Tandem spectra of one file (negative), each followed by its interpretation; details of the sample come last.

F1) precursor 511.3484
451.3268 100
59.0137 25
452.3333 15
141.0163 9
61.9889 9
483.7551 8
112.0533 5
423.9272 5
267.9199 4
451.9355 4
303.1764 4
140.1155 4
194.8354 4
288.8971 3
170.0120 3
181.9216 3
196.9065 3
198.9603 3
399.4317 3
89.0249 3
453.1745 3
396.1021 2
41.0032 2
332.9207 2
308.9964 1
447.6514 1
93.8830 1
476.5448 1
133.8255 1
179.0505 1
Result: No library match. No confident formula. Losses from the precursor: C2H4O2 to 451.3268. tR 9.0 min. Collision energy 20.

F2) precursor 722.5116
722.5130 100 C41H73NO7P- precursor
303.2321 88 C20H31O2-
430.7006 17
259.9094 17
656.1296 12
547.3357 10
716.8623 9
436.2747 9
218.0072 9
304.2364 8
523.7426 7
580.5304 7 C36H70NO4-
705.4824 5 C41H70O7P- loss of NH3
448.7279 5
709.4471 5
245.9942 5
232.0595 4
115.1510 4
224.8534 4
62.9480 4
599.2962 4
259.2431 3
150.0168 3
97.8844 2
651.4302 2
189.8571 2
453.3483 2
536.3753 2
718.9575 2
Result: Ion C41H73NO7P-, likely [M-H]- of C41H74NO7P; structure open. Likely class: Glycerophospholipids. tR 9.1 min. Collision energy 20.

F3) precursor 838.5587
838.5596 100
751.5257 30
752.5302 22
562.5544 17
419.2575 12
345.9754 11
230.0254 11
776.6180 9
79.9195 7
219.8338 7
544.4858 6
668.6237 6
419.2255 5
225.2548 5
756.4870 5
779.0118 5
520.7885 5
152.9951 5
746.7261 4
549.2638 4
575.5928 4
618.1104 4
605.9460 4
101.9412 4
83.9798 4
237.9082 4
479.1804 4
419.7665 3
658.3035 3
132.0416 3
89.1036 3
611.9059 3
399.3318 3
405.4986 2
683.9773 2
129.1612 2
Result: Tentative composition C46H81NO10P-. tR 9.1 min. Collision energy 20.

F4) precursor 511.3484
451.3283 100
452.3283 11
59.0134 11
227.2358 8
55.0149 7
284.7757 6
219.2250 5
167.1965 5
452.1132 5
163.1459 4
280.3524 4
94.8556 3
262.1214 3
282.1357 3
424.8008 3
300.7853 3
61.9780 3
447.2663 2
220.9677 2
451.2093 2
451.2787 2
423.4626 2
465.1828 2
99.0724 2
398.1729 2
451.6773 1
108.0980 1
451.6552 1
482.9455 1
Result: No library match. No confident formula. Losses from the precursor: C2H4O2 to 451.3283. tR 9.1 min. Collision energy 20.

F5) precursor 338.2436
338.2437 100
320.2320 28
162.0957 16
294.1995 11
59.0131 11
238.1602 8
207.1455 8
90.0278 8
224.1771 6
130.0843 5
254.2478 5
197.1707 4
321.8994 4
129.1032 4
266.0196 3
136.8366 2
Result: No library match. No confident formula. Losses from the precursor: H2O to 320.2320. tR 9.1 min. Collision energy 20.

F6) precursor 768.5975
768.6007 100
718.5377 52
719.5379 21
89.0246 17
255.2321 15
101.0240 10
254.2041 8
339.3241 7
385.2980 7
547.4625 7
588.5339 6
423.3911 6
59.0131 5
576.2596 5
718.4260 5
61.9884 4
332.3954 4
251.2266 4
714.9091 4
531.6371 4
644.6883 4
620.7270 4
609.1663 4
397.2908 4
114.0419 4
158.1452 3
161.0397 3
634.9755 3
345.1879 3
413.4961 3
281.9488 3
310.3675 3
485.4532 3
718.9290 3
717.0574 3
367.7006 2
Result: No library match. No confident formula. Losses from the precursor: C6H12O6 to 588.5339. tR 9.1 min. Collision energy 20.

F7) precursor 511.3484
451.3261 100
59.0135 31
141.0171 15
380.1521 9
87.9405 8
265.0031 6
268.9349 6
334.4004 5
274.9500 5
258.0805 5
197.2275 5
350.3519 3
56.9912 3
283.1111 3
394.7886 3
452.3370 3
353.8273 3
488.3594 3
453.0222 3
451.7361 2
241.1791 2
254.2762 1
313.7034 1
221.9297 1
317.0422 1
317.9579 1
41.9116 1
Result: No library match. No confident formula. Losses from the precursor: C2H4O2 to 451.3261. tR 9.2 min. Collision energy 20.

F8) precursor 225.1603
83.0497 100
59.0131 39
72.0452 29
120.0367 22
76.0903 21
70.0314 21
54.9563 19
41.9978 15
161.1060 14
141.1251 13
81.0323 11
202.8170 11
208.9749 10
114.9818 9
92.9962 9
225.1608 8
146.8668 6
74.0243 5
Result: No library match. Ranked ion formulas (unconfirmed): C12H21N2O2-, score 0.42. tR 9.2 min. Collision energy 20.

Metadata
Species named by the depositors: Mesocricetus auratus
Instrument: Agilent 6545 QTOF
Study design: Untargeted lipidomics of Syrian hamster brain across hibernation stages: torpor, arousal and euthermic control. The study uses iterative MS/MS to annotate brain lipids and re-identify a methylated lysophosphatidic acid that increases in torpor.
Run details: chromatography: Reversed phase; Agilent InfinityLab Poroshell 120 EC-C18 (100 x 3mm,2.7um); material: Brain
Data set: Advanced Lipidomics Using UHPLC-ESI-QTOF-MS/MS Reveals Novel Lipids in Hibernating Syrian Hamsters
